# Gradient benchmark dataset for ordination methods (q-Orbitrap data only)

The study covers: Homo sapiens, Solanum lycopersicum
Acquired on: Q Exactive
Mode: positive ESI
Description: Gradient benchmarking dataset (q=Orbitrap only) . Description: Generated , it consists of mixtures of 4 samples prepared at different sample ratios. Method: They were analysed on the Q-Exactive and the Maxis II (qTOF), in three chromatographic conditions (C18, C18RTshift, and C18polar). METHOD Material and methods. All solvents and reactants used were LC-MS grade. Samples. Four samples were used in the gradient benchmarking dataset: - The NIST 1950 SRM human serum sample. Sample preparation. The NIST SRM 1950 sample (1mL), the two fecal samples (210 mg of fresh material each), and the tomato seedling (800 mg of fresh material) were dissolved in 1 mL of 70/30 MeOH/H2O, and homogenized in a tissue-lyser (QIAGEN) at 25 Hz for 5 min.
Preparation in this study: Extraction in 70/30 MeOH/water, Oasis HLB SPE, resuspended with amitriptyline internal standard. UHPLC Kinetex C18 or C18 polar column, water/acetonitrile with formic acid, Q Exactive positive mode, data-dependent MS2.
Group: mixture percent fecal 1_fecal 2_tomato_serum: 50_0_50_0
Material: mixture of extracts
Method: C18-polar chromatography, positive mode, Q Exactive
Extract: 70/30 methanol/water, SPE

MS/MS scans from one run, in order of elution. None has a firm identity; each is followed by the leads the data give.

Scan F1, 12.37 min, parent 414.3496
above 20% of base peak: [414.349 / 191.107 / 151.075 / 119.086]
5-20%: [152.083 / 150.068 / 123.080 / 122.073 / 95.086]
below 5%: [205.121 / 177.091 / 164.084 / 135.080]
By mass alone: 123.080 C8H11O+, 119.086 C9H11+, 95.086 C7H11+.

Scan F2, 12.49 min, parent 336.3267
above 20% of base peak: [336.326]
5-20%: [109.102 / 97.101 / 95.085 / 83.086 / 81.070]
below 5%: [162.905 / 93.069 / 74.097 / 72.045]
A weak lead: FA 18:2 amide of isobutylamine, C22H41NO, [M+H]+.

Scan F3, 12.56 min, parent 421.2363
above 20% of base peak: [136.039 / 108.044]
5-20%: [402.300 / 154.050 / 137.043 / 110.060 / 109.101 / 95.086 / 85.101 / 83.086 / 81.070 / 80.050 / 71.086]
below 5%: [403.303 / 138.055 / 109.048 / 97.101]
By mass alone: 154.050 C7H8NO3+, 110.060 C6H8NO+, 108.044 C6H6NO+, 95.086 C7H11+, 85.101 C6H13+, 81.070 C6H9+, 80.050 C5H6N+, 71.086 C5H11+.

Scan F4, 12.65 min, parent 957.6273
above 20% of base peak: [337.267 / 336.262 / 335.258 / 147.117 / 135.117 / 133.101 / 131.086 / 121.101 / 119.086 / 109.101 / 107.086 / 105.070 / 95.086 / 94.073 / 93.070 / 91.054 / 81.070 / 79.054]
By mass alone: 135.117 C10H15+, 119.086 C9H11+, 109.101 C8H13+, 107.086 C8H11+, 95.086 C7H11+, 93.070 C7H9+, 81.070 C6H9+, 79.054 C6H7+.

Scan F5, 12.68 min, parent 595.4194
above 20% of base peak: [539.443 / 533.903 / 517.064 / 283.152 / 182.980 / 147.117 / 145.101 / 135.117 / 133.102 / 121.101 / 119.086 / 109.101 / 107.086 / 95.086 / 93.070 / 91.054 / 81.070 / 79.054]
Assigned ions: 283.152 C13H24NaO5+, 119.086 C9H11+, 109.101 C8H13+, 95.086 C7H11+, 93.070 C7H9+, 81.070 C6H9+. Ion formula probably C32H60NaO8+.

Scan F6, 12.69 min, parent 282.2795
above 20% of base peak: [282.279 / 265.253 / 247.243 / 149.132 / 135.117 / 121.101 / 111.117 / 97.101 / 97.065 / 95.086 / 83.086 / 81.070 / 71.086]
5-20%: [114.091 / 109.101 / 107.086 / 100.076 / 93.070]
Neutral losses: NH3 to 265.253, H2O + NH3 to 247.243. A weak lead: FA 18:1 amide, C18H35NO, [M+H]+.

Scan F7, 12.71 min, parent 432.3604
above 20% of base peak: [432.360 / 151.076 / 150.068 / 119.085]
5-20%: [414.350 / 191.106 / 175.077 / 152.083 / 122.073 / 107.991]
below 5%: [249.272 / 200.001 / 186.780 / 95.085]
Neutral losses: H2O to 414.350. By mass alone: 151.076 C9H11O2+, 119.085 C9H11+. Ranked ion formulas (unconfirmed): C24H51NO3P+ (76% of fragment height); C26H46N3O2+ (68% of fragment height).

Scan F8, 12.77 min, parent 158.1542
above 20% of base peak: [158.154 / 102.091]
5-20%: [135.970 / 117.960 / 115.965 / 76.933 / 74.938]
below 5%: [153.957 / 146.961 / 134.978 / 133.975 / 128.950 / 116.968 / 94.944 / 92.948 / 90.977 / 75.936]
Neutral losses: C4H8 to 102.091. Ion C9H20NO+, likely [M+H]+ of C9H19NO; structure open.

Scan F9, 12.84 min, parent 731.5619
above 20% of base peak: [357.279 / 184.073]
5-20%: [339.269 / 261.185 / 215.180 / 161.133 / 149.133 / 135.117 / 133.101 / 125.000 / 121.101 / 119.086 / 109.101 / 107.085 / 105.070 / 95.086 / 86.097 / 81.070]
By mass alone: 135.117 C10H15+, 119.086 C9H11+, 109.101 C8H13+, 107.085 C8H11+, 105.070 C8H9+, 95.086 C7H11+, 86.097 C5H12N+, 81.070 C6H9+.

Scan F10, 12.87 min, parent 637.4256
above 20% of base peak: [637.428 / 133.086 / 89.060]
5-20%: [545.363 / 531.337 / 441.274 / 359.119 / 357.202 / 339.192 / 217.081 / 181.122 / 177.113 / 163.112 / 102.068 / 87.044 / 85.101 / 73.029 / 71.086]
By mass alone: 163.112 C11H15O+, 133.086 C6H13O3+, 89.060 C4H9O2+, 87.044 C4H7O2+, 85.101 C6H13+, 73.029 C3H5O2+, 71.086 C5H11+. Possible markers: 133.086 (polyethylene glycol unit), 89.060 (polyethylene glycol unit).

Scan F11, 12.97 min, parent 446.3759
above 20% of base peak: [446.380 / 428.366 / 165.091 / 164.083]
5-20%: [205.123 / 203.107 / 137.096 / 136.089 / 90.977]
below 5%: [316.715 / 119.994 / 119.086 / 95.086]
Neutral losses: H2O to 428.366. By mass alone: 165.091 C10H13O2+, 137.096 C9H13O+. Ranked ion formulas (unconfirmed): C25H53NO3P+ (87% of fragment height).

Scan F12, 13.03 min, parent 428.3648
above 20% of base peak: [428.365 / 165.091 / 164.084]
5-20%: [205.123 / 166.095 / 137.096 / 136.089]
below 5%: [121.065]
By mass alone: 165.091 C10H13O2+, 137.096 C9H13O+.

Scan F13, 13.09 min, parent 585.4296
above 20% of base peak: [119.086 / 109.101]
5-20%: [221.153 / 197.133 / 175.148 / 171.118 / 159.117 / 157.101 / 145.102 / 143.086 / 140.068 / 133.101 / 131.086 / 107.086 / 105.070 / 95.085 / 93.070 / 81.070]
Tentatively Antheraxanthin, CC(C=CC=C(C)C=CC1=C(C)CC(O)CC1(C)C)=CC=CC=C(C)C=CC=C(C)C=CC12OC1(C)CC(O)CC2(C)C or a related isomer (C40H56O3, [M+H]+). Likely class: Prenol lipids.
Chance of each structure for C40H56O3 [M+H]+: 0.30 capsanthin, CC(C=CC=C(C)C=CC(=O)C1(C)CC(O)CC1(C)C)=CC=CC=C(C)C=CC=C(C)C=CC1=C(C)CC(O)CC1(C)C; 0.26 Antheraxanthin, CC(C=CC=C(C)C=CC1=C(C)CC(O)CC1(C)C)=CC=CC=C(C)C=CC=C(C)C=CC12OC1(C)CC(O)CC2(C)C; 0.06 CC(=O)CCCC(C)(C)C(=O)C=CC(C)=CC=CC(C)=CC=CC=C(C)C=CC=C(C)C=CC12OC1(C)CCCC2(C)C; 0.38 none of these

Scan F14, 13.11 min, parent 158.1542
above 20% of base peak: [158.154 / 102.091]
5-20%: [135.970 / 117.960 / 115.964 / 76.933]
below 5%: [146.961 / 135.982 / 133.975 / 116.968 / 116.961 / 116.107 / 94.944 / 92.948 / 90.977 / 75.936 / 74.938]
Neutral losses: C4H8 to 102.091. Ion C9H20NO+, likely [M+H]+ of C9H19NO; structure open.

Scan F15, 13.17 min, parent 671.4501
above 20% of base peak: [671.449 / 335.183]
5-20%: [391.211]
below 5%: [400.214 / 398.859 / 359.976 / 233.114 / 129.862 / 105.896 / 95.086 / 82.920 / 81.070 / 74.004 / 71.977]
Fragments: 391.211 C22H31O6+, 335.183 C17H28NaO5+, 95.086 C7H11+, 81.070 C6H9+. Ion formula probably C38H64NaO8+.

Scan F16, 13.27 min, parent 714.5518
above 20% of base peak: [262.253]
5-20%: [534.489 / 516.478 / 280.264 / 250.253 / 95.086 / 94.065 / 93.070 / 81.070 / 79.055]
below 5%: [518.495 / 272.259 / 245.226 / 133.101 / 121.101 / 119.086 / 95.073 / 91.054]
Neutral losses: C6H12O6 to 534.489. Fragment formulas: 534.489 C34H64NO3+, 516.478 C34H62NO2+, 262.253 C18H32N+, 94.065 C6H8N+. Ion C40H76NO9+, likely [M+H]+ of C40H75NO9; structure open. Likely class: Sphingolipids.

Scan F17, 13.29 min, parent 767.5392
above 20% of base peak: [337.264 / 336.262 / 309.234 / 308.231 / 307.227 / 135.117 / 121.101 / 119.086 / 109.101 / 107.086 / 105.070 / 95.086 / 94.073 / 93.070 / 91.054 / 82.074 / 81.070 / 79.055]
By mass alone: 135.117 C10H15+, 119.086 C9H11+, 107.086 C8H11+, 105.070 C8H9+, 95.086 C7H11+, 93.070 C7H9+, 81.070 C6H9+, 79.055 C6H7+.

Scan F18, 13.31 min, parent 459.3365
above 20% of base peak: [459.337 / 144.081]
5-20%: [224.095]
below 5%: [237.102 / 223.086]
By mass alone: 144.081 C10H10N+. Ranked ion formulas (unconfirmed): C31H43N2O+ (96% of fragment height).

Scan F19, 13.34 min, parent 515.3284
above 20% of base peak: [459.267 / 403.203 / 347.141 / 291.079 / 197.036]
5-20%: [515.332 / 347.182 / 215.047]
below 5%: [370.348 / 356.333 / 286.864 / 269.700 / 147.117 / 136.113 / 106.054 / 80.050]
Neutral losses: C4H8 to 459.267. Ion C31H48O4P+, likely [M+H]+ of C31H47O4P; structure open.

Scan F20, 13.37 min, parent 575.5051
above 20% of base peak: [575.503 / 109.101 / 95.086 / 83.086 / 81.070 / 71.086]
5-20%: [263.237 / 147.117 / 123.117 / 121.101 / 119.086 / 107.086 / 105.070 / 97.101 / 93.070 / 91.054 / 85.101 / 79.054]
Ion formula probably C37H67O4+. This spectrum alone may not be enough to confirm it.

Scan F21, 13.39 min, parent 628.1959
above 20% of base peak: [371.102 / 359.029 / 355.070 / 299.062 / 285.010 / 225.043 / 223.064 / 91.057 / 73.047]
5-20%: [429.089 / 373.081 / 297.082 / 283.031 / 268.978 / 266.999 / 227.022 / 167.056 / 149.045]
Reads as siloxane background ion.

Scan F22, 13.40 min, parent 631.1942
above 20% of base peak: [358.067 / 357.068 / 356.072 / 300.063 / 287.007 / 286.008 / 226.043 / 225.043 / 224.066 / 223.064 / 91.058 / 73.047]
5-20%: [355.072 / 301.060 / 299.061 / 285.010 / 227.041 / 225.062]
No confident match or formula.

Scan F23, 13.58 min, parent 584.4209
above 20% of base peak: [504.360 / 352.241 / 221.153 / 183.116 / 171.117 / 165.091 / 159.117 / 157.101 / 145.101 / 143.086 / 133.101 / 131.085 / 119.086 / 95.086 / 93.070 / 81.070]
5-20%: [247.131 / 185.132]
By mass alone: 171.117 C13H15+, 157.101 C12H13+, 145.101 C11H13+, 143.086 C11H11+, 131.085 C10H11+, 119.086 C9H11+, 93.070 C7H9+, 81.070 C6H9+.

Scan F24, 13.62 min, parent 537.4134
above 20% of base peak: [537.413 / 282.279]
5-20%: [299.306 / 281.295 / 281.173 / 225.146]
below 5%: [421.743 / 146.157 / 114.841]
Not annotated.

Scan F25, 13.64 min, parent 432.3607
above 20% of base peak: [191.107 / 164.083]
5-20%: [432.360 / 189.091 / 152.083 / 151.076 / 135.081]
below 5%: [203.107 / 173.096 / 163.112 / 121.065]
By mass alone: 151.076 C9H11O2+, 135.081 C9H11O+. Ranked ion formulas (unconfirmed): C24H51NO3P+ (100% of fragment height).
